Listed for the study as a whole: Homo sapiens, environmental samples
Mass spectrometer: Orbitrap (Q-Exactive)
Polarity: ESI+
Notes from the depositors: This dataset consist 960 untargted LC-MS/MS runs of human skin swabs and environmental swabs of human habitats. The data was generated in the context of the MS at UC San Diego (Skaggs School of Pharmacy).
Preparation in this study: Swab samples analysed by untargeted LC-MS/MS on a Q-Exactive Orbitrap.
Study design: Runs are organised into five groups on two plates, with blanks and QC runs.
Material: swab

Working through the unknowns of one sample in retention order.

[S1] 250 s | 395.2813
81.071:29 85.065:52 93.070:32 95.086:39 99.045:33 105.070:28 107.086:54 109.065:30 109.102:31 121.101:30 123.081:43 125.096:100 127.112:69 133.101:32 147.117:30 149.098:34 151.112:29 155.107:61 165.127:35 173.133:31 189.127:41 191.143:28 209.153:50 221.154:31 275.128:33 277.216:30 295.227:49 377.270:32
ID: Fragments with one fitting formula: 173.133 C13H17+, 165.127 C11H17O+, 147.117 C11H15+, 127.112 C8H15O+, 109.102 C8H13+, 109.065 C7H9O+, 107.086 C8H11+, 105.070 C8H9+, 99.045 C5H7O2+, 95.086 C7H11+, 93.070 C7H9+, 85.065 C5H9O+, 81.071 C6H9+. No confident formula. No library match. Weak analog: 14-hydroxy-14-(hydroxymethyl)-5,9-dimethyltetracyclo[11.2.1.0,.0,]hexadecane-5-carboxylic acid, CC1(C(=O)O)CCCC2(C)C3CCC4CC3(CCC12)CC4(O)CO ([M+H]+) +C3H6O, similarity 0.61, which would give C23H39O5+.

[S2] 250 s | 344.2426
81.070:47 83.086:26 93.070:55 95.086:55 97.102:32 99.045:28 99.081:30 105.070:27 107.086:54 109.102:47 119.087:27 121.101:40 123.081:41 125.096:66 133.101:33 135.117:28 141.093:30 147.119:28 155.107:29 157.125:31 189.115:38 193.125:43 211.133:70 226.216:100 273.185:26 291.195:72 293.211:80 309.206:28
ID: Best ion formula, uncertain: C18H34NO5+. This scan alone may not settle the call. Estimated probability 0.80.
Fragment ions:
- m/z 81.070 C6H9+
- m/z 83.086 C6H11+
- m/z 93.070 C7H9+
- m/z 95.086 C7H11+
- m/z 97.102 C7H13+
- m/z 99.045 C5H7O2+
- m/z 99.081 C6H11O+
- m/z 105.070 C8H9+
- m/z 107.086 C8H11+
- m/z 109.102 C8H13+
- m/z 135.117 C10H15+
- m/z 155.107 C9H15O2+
- m/z 189.115 C12H15NO+•
- m/z 211.133 C12H19O3+
- m/z 226.216 C14H28NO+
- m/z 273.185 C18H25O2+ loss of H9NO3
- m/z 291.195 C18H27O3+ loss of 2 H2O + NH3
- m/z 309.206 C18H29O4+ loss of H2O + NH3

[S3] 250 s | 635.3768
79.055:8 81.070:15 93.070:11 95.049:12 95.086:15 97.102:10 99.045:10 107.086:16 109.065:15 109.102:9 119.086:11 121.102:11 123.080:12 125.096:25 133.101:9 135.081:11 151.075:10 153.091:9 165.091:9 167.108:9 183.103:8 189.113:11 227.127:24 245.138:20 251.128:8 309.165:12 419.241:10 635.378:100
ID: Best ion formula, uncertain: C35H55O10+. This scan alone may not settle the call. Estimated probability 0.60.
Fragment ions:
- m/z 79.055 C6H7+
- m/z 81.070 C6H9+
- m/z 93.070 C7H9+
- m/z 95.049 C6H7O+
- m/z 95.086 C7H11+
- m/z 97.102 C7H13+
- m/z 99.045 C5H7O2+
- m/z 107.086 C8H11+
- m/z 109.065 C7H9O+
- m/z 109.102 C8H13+
- m/z 119.086 C9H11+
- m/z 151.075 C9H11O2+
- m/z 153.091 C9H13O2+
- m/z 165.091 C10H13O2+
- m/z 167.108 C10H15O2+
- m/z 227.127 C12H19O4+
- m/z 245.138 C12H21O5+
- m/z 251.128 C14H19O4+
- m/z 309.165 C24H21+
- m/z 635.378 C35H55O10+ (precursor)

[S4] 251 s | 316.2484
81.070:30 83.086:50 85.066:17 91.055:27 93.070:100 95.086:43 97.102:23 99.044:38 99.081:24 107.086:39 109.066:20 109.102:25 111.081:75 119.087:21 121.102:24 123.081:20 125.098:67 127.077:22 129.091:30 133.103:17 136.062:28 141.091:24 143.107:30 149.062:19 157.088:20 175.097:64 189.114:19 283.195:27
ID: Best ion formula, uncertain: C17H34NO4+. Estimated probability 0.59.
Fragment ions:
- m/z 81.070 C6H9+
- m/z 83.086 C6H11+
- m/z 91.055 C7H7+
- m/z 93.070 C7H9+
- m/z 95.086 C7H11+
- m/z 97.102 C7H13+
- m/z 99.044 C5H7O2+
- m/z 99.081 C6H11O+
- m/z 107.086 C8H11+
- m/z 109.102 C8H13+
- m/z 111.081 C7H11O+
- m/z 129.091 C7H13O2+
- m/z 141.091 C8H13O2+
- m/z 143.107 C8H15O2+
- m/z 175.097 C8H15O4+

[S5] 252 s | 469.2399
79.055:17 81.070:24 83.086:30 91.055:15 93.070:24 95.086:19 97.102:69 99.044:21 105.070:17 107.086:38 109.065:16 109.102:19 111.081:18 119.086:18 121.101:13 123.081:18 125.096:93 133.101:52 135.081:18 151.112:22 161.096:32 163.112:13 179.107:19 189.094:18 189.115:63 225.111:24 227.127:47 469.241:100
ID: Likely formula C22H38O9 ([M+Na]+, ion C22H38NaO9+). This scan alone may not settle the call. Estimated probability 0.81.
Fragment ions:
- m/z 79.055 C6H7+
- m/z 81.070 C6H9+
- m/z 83.086 C6H11+
- m/z 91.055 C7H7+
- m/z 93.070 C7H9+
- m/z 95.086 C7H11+
- m/z 97.102 C7H13+
- m/z 99.044 C5H7O2+
- m/z 105.070 C8H9+
- m/z 107.086 C8H11+
- m/z 109.065 C7H9O+
- m/z 109.102 C8H13+
- m/z 111.081 C7H11O+
- m/z 119.086 C9H11+
- m/z 151.112 C10H15O+
- m/z 161.096 C11H13O+
- m/z 163.112 C11H15O+
- m/z 179.107 C11H15O2+
- m/z 227.127 C12H19O4+
- m/z 469.241 C22H38NaO9+ (precursor)

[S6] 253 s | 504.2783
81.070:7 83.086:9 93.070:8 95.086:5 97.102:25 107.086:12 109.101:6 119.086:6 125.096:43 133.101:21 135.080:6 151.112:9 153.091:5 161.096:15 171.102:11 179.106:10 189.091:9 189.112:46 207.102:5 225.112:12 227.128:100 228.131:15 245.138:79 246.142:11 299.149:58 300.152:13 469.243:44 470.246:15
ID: Neutral losses: H2O + NH3 to 469.243. Fragments with one fitting formula: 151.112 C10H15O+, 119.086 C9H11+, 109.101 C8H13+, 107.086 C8H11+, 97.102 C7H13+, 95.086 C7H11+, 93.070 C7H9+, 83.086 C6H11+, 81.070 C6H9+. No confident formula. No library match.

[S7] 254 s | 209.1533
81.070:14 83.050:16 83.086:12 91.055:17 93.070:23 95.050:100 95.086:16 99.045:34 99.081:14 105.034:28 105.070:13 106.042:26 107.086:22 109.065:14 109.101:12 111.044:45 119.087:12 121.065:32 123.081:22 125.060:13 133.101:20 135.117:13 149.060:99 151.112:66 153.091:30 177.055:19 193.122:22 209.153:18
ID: Likely formula C13H20O2 ([M+H]+, ion C13H21O2+). Estimated probability 0.79.
Fragment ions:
- m/z 81.070 C6H9+
- m/z 83.050 C5H7O+
- m/z 83.086 C6H11+
- m/z 91.055 C7H7+
- m/z 93.070 C7H9+
- m/z 95.050 C6H7O+
- m/z 95.086 C7H11+
- m/z 99.045 C5H7O2+
- m/z 99.081 C6H11O+
- m/z 105.034 C7H5O+
- m/z 105.070 C8H9+
- m/z 106.042 C7H6O+•
- m/z 107.086 C8H11+
- m/z 109.065 C7H9O+
- m/z 109.101 C8H13+
- m/z 111.044 C6H7O2+ loss of C7H14
- m/z 121.065 C8H9O+ loss of C5H12O
- m/z 125.060 C7H9O2+ loss of C6H12
- m/z 135.117 C10H15+ loss of C3H6O2
- m/z 151.112 C10H15O+ loss of C3H6O
- m/z 153.091 C9H13O2+ loss of C4H8
- m/z 193.122 C12H17O2+ loss of CH4
- m/z 209.153 C13H21O2+ (precursor)

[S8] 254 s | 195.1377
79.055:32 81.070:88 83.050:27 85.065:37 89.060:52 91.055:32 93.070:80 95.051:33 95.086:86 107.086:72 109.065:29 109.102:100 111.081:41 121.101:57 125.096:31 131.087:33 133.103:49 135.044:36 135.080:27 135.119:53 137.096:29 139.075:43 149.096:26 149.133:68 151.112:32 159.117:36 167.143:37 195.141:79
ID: Neutral losses: CO to 167.143, 2 H2O to 159.117, CH2O2 to 149.133, C4H8 to 139.075. Fragments with one fitting formula: 167.143 C11H19O+, 149.133 C11H17+, 149.096 C10H13O+, 137.096 C9H13O+, 111.081 C7H11O+, 109.102 C8H13+, 109.065 C7H9O+, 107.086 C8H11+, 95.086 C7H11+, 93.070 C7H9+, 91.055 C7H7+, 89.060 C4H9O2+, 85.065 C5H9O+, 83.050 C5H7O+, 81.070 C6H9+, 79.055 C6H7+. Commonly read as 91.055 (benzyl or tropylium), 89.060 (polyethylene glycol unit), though other structures fit. No confident formula. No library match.

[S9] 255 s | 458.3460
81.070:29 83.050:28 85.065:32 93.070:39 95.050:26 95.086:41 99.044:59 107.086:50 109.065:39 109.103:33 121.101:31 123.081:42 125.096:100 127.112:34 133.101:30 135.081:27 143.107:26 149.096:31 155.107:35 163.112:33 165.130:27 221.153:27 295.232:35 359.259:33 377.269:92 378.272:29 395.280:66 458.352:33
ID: Fragments with one fitting formula: 163.112 C11H15O+, 149.096 C10H13O+, 143.107 C8H15O2+, 127.112 C8H15O+, 109.065 C7H9O+, 107.086 C8H11+, 99.044 C5H7O2+, 95.086 C7H11+, 95.050 C6H7O+, 93.070 C7H9+, 85.065 C5H9O+, 83.050 C5H7O+, 81.070 C6H9+. Ranked ion formulas (unconfirmed): C25H48NO6+ (91% of fragment height). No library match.

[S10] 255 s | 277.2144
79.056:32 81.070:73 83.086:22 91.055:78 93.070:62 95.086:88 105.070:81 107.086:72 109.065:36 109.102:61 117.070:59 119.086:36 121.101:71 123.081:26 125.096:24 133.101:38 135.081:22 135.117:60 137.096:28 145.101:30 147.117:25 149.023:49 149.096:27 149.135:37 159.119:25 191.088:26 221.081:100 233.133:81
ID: Fragments with one fitting formula: 149.096 C10H13O+, 147.117 C11H15+, 145.101 C11H13+, 137.096 C9H13O+, 135.117 C10H15+, 109.102 C8H13+, 95.086 C7H11+, 83.086 C6H11+, 81.070 C6H9+. No confident formula. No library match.

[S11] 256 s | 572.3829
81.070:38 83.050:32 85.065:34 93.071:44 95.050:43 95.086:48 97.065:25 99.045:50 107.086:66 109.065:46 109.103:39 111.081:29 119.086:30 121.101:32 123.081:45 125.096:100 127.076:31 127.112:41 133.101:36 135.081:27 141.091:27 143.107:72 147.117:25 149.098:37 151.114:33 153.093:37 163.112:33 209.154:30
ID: Fragments with one fitting formula: 163.112 C11H15O+, 147.117 C11H15+, 143.107 C8H15O2+, 141.091 C8H13O2+, 127.112 C8H15O+, 127.076 C7H11O2+, 119.086 C9H11+, 111.081 C7H11O+, 109.065 C7H9O+, 107.086 C8H11+, 99.045 C5H7O2+, 97.065 C6H9O+, 95.086 C7H11+, 95.050 C6H7O+, 85.065 C5H9O+, 83.050 C5H7O+, 81.070 C6H9+. No confident formula. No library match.

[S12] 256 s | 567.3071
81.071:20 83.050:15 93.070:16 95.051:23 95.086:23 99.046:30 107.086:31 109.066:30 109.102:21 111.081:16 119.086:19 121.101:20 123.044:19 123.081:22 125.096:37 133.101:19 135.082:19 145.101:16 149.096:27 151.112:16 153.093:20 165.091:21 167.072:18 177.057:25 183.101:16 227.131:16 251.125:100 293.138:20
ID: Fragments with one fitting formula: 149.096 C10H13O+, 145.101 C11H13+, 123.044 C7H7O2+, 119.086 C9H11+, 111.081 C7H11O+, 109.102 C8H13+, 107.086 C8H11+, 95.086 C7H11+, 93.070 C7H9+, 83.050 C5H7O+. No confident formula. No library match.

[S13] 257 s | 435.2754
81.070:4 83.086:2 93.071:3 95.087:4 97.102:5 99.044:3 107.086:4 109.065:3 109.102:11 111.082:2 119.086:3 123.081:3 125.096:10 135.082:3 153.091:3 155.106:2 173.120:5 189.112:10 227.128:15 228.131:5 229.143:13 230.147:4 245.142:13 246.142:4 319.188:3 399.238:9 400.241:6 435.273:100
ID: Fragments with one fitting formula: 119.086 C9H11+, 109.102 C8H13+, 109.065 C7H9O+, 107.086 C8H11+, 99.044 C5H7O2+, 97.102 C7H13+, 83.086 C6H11+, 81.070 C6H9+. No confident formula. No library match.

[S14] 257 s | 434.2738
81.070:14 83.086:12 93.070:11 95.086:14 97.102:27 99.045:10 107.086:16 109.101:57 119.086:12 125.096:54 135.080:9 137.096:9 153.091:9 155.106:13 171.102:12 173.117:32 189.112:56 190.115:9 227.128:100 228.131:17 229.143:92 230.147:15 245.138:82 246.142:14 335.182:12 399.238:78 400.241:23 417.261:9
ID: Likely formula C21H36O8 ([M+NH4]+, ion C21H40NO8+). Estimated probability 0.99.
Fragment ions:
- m/z 81.070 C6H9+
- m/z 83.086 C6H11+
- m/z 93.070 C7H9+
- m/z 95.086 C7H11+
- m/z 97.102 C7H13+
- m/z 99.045 C5H7O2+
- m/z 107.086 C8H11+
- m/z 109.101 C8H13+
- m/z 119.086 C9H11+
- m/z 137.096 C9H13O+
- m/z 153.091 C9H13O2+
- m/z 155.106 C9H15O2+
- m/z 171.102 C9H15O3+
- m/z 173.117 C9H17O3+
- m/z 189.112 C9H17O4+
- m/z 227.128 C12H19O4+
- m/z 229.143 C12H21O4+
- m/z 245.138 C12H21O5+
- m/z 399.238 C21H35O7+ loss of H2O + NH3

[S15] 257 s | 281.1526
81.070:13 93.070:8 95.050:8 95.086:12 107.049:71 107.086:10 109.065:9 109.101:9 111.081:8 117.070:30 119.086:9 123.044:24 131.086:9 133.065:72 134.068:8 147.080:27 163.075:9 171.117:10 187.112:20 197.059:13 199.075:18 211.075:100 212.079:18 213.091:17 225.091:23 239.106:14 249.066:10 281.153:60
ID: Likely formula C19H20O2 ([M+H]+, ion C19H21O2+). Estimated probability 0.85.
Possible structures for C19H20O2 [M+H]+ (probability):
- Oc1ccc2cc1Oc1ccc(cc1)CCCC=CCC2: 46%
- other: 54%
Fragment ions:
- m/z 81.070 C6H9+
- m/z 93.070 C7H9+
- m/z 95.050 C6H7O+
- m/z 95.086 C7H11+
- m/z 107.049 C7H7O+
- m/z 107.086 C8H11+
- m/z 109.065 C7H9O+
- m/z 109.101 C8H13+
- m/z 111.081 C7H11O+
- m/z 117.070 C9H9+
- m/z 119.086 C9H11+
- m/z 123.044 C7H7O2+
- m/z 131.086 C10H11+
- m/z 133.065 C9H9O+
- m/z 147.080 C10H11O+
- m/z 163.075 C10H11O2+
- m/z 171.117 C13H15+
- m/z 187.112 C13H15O+ loss of C6H6O
- m/z 197.059 C13H9O2+ loss of C6H12
- m/z 199.075 C13H11O2+ loss of C6H10
- m/z 211.075 C14H11O2+ loss of C5H10
- m/z 213.091 C14H13O2+ loss of C5H8
- m/z 225.091 C15H13O2+ loss of C4H8
- m/z 239.106 C16H15O2+ loss of C3H6
- m/z 281.153 C19H21O2+ (precursor)

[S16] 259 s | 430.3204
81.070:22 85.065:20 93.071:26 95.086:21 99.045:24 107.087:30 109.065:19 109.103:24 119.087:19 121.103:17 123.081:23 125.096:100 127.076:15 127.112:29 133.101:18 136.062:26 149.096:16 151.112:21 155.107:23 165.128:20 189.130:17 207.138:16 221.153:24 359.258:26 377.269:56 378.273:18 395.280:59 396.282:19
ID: Fragments with one fitting formula: 165.128 C11H17O+, 155.107 C9H15O2+, 151.112 C10H15O+, 149.096 C10H13O+, 136.062 C5H6N5+, 127.112 C8H15O+, 127.076 C7H11O2+, 109.065 C7H9O+, 99.045 C5H7O2+, 95.086 C7H11+, 85.065 C5H9O+, 81.070 C6H9+. Commonly read as 136.062 (protonated adenine), though other structures fit. No confident formula. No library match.

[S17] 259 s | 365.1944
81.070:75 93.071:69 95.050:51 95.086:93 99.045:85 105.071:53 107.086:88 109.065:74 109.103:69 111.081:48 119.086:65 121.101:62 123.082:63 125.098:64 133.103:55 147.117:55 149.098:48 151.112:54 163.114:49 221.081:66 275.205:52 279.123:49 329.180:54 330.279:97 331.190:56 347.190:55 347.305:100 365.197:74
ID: Best ion formula, uncertain: C20H29O6+. This scan alone may not settle the call. Estimated probability 0.74.
Fragment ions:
- m/z 81.070 C6H9+
- m/z 95.050 C6H7O+
- m/z 95.086 C7H11+
- m/z 99.045 C5H7O2+
- m/z 107.086 C8H11+
- m/z 109.065 C7H9O+
- m/z 111.081 C7H11O+
- m/z 119.086 C9H11+
- m/z 147.117 C11H15+
- m/z 151.112 C10H15O+
- m/z 221.081 C12H13O4+
- m/z 279.123 C15H19O5+ loss of C5H10O
- m/z 365.197 C20H29O6+ (precursor)

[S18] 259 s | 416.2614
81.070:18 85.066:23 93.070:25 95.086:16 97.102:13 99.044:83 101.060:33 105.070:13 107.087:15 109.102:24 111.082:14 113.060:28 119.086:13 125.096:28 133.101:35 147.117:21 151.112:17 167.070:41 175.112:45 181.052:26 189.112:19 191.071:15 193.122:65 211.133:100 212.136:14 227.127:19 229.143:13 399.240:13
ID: Fragments with one fitting formula: 151.112 C10H15O+, 147.117 C11H15+, 119.086 C9H11+, 113.060 C6H9O2+, 109.102 C8H13+, 105.070 C8H9+, 101.060 C5H9O2+, 99.044 C5H7O2+, 97.102 C7H13+, 95.086 C7H11+, 93.070 C7H9+, 81.070 C6H9+. No confident formula. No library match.

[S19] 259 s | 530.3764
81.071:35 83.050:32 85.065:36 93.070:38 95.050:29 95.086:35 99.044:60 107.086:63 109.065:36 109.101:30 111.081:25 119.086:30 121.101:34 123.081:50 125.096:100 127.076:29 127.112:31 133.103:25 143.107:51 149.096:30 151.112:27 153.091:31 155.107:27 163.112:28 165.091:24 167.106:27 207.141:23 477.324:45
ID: Fragments with one fitting formula: 151.112 C10H15O+, 149.096 C10H13O+, 143.107 C8H15O2+, 127.112 C8H15O+, 127.076 C7H11O2+, 119.086 C9H11+, 111.081 C7H11O+, 109.101 C8H13+, 109.065 C7H9O+, 107.086 C8H11+, 99.044 C5H7O2+, 95.086 C7H11+, 95.050 C6H7O+, 93.070 C7H9+, 85.065 C5H9O+, 83.050 C5H7O+, 81.071 C6H9+. Ranked ion formulas (unconfirmed): C32H53NO3P+ (95% of fragment height). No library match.
